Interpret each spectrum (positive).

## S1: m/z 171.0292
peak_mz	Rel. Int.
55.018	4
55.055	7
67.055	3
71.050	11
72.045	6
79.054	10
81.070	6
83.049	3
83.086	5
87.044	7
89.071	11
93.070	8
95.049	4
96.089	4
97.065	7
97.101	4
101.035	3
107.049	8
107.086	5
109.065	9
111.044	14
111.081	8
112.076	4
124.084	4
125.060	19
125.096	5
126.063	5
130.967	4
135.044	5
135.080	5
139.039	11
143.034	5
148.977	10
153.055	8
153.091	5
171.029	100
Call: Mass differences fit CO to 143.034. Small ions: 67.055 C5H7+, 55.018 C3H3O+. Formula: undetermined. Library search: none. RT = 1.0 min

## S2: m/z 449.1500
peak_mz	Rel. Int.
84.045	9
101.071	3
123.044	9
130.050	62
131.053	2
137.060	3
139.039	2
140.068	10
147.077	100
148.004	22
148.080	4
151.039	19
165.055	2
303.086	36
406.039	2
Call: Small ions: 147.077 C5H11N2O3+, 130.050 C5H8NO3+, 123.044 C7H7O2+, 84.045 C4H6NO+. Formula candidates: C20H25N4O6S+, score 0.13. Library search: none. RT = 1.0 min

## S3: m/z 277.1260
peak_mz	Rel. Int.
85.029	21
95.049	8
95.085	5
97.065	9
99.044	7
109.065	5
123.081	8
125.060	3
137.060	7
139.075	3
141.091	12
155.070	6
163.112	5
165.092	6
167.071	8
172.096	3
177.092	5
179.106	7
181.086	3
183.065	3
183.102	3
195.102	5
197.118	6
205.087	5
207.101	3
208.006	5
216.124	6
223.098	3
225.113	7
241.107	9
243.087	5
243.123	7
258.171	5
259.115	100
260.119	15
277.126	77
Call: C10H22NaO7+; most likely C10H22O7 as [M+Na]+. No structure assigned. A better scan would help confirm this. RT = 1.1 min.
Peaks: 277.126: C10H22NaO7+ (precursor) | 259.115: C10H20NaO6+ loss of H2O | 167.071: C9H11O3+ | 155.070: C8H11O3+ | 141.091: C8H13O2+ | 137.060: C8H9O2+ | 109.065: C7H9O+ | 99.044: C5H7O2+ | 97.065: C6H9O+ | 95.085: C7H11+ | 95.049: C6H7O+ | 85.029: C4H5O2+

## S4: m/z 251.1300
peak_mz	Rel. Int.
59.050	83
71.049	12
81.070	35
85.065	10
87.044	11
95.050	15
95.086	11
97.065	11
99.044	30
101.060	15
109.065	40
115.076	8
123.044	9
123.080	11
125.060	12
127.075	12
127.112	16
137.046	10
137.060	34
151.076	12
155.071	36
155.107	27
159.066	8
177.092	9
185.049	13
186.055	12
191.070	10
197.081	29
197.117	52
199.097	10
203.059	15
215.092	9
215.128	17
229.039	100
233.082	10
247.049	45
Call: Small ions: 95.086 C7H11+, 95.050 C6H7O+, 87.044 C4H7O2+, 85.065 C5H9O+, 81.070 C6H9+, 71.049 C4H7O+, 59.050 C3H7O+. Formula: undetermined. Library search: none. RT = 1.0 min

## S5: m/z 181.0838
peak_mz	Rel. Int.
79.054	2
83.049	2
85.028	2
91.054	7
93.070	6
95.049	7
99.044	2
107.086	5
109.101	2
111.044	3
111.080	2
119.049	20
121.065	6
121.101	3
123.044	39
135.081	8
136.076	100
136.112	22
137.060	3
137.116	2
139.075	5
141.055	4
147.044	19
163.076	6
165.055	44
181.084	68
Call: Best ion formula, uncertain: C8H14NaO3+. RT = 1.1 min

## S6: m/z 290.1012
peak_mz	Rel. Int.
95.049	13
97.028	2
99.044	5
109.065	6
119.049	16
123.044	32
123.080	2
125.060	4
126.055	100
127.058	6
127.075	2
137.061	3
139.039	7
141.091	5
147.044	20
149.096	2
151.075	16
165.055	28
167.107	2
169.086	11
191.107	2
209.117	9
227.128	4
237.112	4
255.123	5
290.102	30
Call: C15H16NO5+; most likely C15H15NO5 as [M+H]+. No structure assigned. RT = 1.1 min.
Possible structures for C15H15NO5 [M+H]+ (probability): Cc1c(O)c(=O)ccn1C(Cc1ccc(O)cc1)C(=O)O, p=30% | Cc1cc(O)cc(=O)n1C(Cc1ccc(O)cc1)C(=O)O (in silico), p=8% | something else, p=62%
Peaks: 290.102: C15H16NO5+ (precursor) | 169.086: C9H13O3+ | 165.055: C9H9O3+ | 151.075: C9H11O2+ | 147.044: C9H7O2+ | 139.039: C7H7O3+ | 126.055: C6H8NO2+ | 123.044: C7H7O2+ | 119.049: C8H7O+ | 109.065: C7H9O+ | 99.044: C5H7O2+ | 95.049: C6H7O+

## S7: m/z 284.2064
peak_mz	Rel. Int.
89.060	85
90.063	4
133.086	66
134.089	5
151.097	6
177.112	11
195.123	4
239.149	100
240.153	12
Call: [M+NH4]+ of C12H26O6; best candidate, uncertain: 3,6,9,12,15-Pentaoxaheptadecan-1-ol, CCOCCOCCOCCOCCOCCO. RT = 1.0 min.
Possible structures for C12H26O6 [M+NH4]+ (probability): 3,6,9,12,15-Pentaoxaheptadecan-1-ol, CCOCCOCCOCCOCCOCCO, p=55% | something else, p=45%
Peaks: 239.149: C10H23O6+ loss of C2H7N | 195.123: C8H19O5+ loss of C4H11NO | 151.097: C6H15O4+ | 133.086: C6H13O3+ | 89.060: C4H9O2+

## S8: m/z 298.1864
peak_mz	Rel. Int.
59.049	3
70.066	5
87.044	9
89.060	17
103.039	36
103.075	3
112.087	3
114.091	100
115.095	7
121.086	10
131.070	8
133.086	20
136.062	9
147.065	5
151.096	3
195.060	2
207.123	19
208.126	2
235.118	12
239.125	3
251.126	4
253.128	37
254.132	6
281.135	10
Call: Best ion formula, uncertain: C12H28NO7+. A better scan would help confirm this. RT = 1.0 min.
Peaks: 253.128: C10H21O7+ loss of C2H7N | 235.118: C10H19O6+ loss of C2H9NO | 207.123: C9H19O5+ loss of C3H9NO2 | 147.065: C6H11O4+ | 133.086: C6H13O3+ | 131.070: C6H11O3+ | 121.086: C5H13O3+ | 103.039: C4H7O3+ | 89.060: C4H9O2+ | 87.044: C4H7O2+

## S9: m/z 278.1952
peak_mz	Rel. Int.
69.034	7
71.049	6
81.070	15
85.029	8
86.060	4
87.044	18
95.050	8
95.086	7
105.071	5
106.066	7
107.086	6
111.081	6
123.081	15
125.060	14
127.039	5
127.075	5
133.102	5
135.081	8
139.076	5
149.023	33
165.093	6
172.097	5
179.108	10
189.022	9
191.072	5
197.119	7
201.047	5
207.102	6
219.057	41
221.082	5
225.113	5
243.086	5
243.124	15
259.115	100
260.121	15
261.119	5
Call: Small ions: 107.086 C8H11+, 106.066 C7H8N+, 105.071 C8H9+, 95.086 C7H11+, 87.044 C4H7O2+, 81.070 C6H9+, 69.034 C4H5O+. Formula: undetermined. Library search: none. RT = 1.0 min

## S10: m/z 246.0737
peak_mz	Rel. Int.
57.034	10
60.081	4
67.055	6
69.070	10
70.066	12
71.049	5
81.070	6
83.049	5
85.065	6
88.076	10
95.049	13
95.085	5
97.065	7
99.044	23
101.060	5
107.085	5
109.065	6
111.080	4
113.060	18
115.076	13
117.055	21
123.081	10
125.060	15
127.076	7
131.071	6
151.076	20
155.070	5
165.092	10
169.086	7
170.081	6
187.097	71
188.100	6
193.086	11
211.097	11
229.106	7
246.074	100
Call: Best ion formula, uncertain: C11H13NNaO4+. A better scan would help confirm this. RT = 1.1 min.
Possible structures for C11H13NO4 [M+Na]+ (probability): Mephenoxalone, COc1ccccc1OCC1CNC(=O)O1, p=22% | 4-(4-methoxyanilino)-4-oxobutanoic acid, COc1ccc(NC(=O)CCC(=O)O)cc1, p=6% | something else, p=72%
Peaks: 246.074: C11H13NNaO4+ (precursor) | 193.086: C11H13O3+ loss of NNaO | 170.081: C8H12NO3+ loss of C3HNaO | 169.086: C9H13O3+ loss of C2NNaO | 165.092: C10H13O2+ loss of CNNaO2 | 155.070: C8H11O3+ loss of C3H2NNaO | 151.076: C9H11O2+ loss of C2H2NNaO2 | 131.071: C6H11O3+ | 127.076: C7H11O2+ | 125.060: C7H9O2+ | 117.055: C5H9O3+ | 115.076: C6H11O2+ | 113.060: C6H9O2+ | 111.080: C7H11O+ | 109.065: C7H9O+ | 107.085: C8H11+ | 101.060: C5H9O2+ | 99.044: C5H7O2+ | 97.065: C6H9O+ | 95.085: C7H11+ | 95.049: C6H7O+ | 88.076: C4H10NO+ | 85.065: C5H9O+ | 83.049: C5H7O+ | 81.070: C6H9+ | 71.049: C4H7O+ | 70.066: C4H8N+ | 69.070: C5H9+ | 67.055: C5H7+ | 60.081: C3H10N+ | 57.034: C3H5O+

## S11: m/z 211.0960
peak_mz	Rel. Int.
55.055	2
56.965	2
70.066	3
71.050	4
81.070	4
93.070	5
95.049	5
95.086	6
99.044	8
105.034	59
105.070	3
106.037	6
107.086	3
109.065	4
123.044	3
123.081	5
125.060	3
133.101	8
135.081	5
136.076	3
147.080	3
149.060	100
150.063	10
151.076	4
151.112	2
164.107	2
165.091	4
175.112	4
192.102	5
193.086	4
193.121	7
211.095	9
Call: [M+H]+ of C11H14O4; best candidate, uncertain: 2-(2-Hydroxyethoxy)ethyl benzoate, O=C(OCCOCCO)c1ccccc1. A better scan would help confirm this. RT = 1.1 min.
Possible structures for C11H14O4 [M+H]+ (probability): 2-(2-Hydroxyethoxy)ethyl benzoate, O=C(OCCOCCO)c1ccccc1, p=51% | something else, p=49%
Peaks: 211.095: C11H15O4+ (precursor) | 151.076: C9H11O2+ loss of C2H4O2 | 149.060: C9H9O2+ loss of C2H6O2 | 135.081: C9H11O+ loss of C2H4O3 | 133.101: C10H13+ loss of CH2O4 | 109.065: C7H9O+ | 105.034: C7H5O+ | 99.044: C5H7O2+ | 95.086: C7H11+ | 95.049: C6H7O+ | 93.070: C7H9+

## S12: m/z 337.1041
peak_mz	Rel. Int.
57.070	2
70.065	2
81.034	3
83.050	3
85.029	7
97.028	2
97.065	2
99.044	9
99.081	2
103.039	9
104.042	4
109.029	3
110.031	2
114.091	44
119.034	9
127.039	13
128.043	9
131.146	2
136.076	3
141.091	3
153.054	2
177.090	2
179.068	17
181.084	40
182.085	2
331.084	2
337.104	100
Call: Best ion formula, uncertain: C18H18NaO5+. A better scan would help confirm this. RT = 1.0 min

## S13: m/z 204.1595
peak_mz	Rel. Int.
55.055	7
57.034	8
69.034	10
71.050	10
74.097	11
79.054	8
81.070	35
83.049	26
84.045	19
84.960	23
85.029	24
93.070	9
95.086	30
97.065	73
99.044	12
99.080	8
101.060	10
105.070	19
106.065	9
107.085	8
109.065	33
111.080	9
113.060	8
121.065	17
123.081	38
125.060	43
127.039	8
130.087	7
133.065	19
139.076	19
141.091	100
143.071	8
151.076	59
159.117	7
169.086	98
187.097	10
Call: C10H22NO3+; most likely C10H18O3 as [M+NH4]+. No structure assigned. RT = 1.1 min.
Peaks: 141.091: C8H13O2+ loss of C2H9NO | 111.080: C7H11O+ loss of C3H11NO2 | 109.065: C7H9O+ loss of C3H13NO2 | 107.085: C8H11+ loss of C2H11NO3 | 105.070: C8H9+ loss of C2H13NO3 | 101.060: C5H9O2+ | 99.080: C6H11O+ | 99.044: C5H7O2+ | 97.065: C6H9O+ | 95.086: C7H11+ | 93.070: C7H9+ | 85.029: C4H5O2+ | 83.049: C5H7O+ | 81.070: C6H9+ | 79.054: C6H7+ | 71.050: C4H7O+ | 69.034: C4H5O+ | 57.034: C3H5O+ | 55.055: C4H7+

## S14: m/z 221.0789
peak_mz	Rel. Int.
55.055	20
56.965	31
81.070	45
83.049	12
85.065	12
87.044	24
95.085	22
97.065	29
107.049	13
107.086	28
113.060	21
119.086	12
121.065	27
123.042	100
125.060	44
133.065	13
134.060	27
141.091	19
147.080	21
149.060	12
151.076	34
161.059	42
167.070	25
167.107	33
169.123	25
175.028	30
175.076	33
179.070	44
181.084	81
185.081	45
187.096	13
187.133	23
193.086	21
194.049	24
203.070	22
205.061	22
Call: Small ions: 119.086 C9H11+, 107.086 C8H11+, 95.085 C7H11+, 87.044 C4H7O2+, 83.049 C5H7O+, 81.070 C6H9+, 55.055 C4H7+. Formula candidates: C10H14NaO4+, score 0.08. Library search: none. RT = 1.1 min

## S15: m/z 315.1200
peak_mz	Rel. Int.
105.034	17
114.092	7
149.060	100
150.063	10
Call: Formula candidates: C13H19N2O7+, score 0.16. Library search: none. RT = 1.0 min

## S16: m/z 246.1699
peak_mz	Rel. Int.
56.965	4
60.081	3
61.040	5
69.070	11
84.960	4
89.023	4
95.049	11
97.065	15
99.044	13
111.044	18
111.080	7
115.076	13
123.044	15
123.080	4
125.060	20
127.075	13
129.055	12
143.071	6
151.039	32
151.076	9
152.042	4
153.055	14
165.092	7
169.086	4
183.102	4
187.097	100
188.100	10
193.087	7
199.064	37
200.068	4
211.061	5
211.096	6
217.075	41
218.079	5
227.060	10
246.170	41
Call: C12H24NO4+; most likely C12H24NO4 as [M]+. No structure assigned. RT = 1.0 min.
Possible structures for C12H24NO4 [M]+ (probability): 2-(6-carboxyhexanoyloxy)ethyl-trimethylazanium, C[N+](C)(C)CCOC(=O)CCCCCC(=O)O (in silico), p=12% | something else, p=88%
Peaks: 246.170: C12H24NO4+ (precursor) | 187.097: C9H15O4+ loss of C3H9N | 183.102: C10H15O3+ loss of C2H9NO | 165.092: C10H13O2+ loss of C2H11NO2 | 151.076: C9H11O2+ loss of C3H13NO2 | 143.071: C7H11O3+ | 129.055: C6H9O3+ | 127.075: C7H11O2+ | 125.060: C7H9O2+ | 123.044: C7H7O2+ | 115.076: C6H11O2+ | 111.080: C7H11O+ | 111.044: C6H7O2+ | 99.044: C5H7O2+ | 97.065: C6H9O+ | 95.049: C6H7O+ | 69.070: C5H9+

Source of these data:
Species: Homo sapiens
Acquired on: Q Exactive
Time: day 2
Extract: ethanol-water (9:1)
Method: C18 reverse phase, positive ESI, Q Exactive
Material: oral cavity swab
